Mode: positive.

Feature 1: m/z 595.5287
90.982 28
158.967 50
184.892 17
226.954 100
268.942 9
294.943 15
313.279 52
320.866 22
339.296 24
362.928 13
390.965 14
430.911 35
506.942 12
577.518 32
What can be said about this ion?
Best ion formula, uncertain: C37H71O5+. Some main peaks are unassigned, so the spectrum may be mixed. Retention 9.9 min.

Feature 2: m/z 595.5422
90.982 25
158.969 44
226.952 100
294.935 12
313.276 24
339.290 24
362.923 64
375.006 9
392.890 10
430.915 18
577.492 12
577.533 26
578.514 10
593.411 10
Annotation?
Precursor loses H2O to 577.533. Formula: undetermined. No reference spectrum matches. Retention 10.0 min.

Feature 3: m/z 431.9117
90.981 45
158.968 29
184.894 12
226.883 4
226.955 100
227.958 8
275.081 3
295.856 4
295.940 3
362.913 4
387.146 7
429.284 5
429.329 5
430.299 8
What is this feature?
Reads as inorganic or metal-containing ion. Estimated probability 0.80. Retention 10.0 min.

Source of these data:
Source: Homo sapiens
Acquired on: impact
Time: day 24
Extract: ethanol-water (9:1)
Clinical group: healthy
Method: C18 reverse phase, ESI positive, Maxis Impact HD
Material: feces
Study: Malawi Legume Study
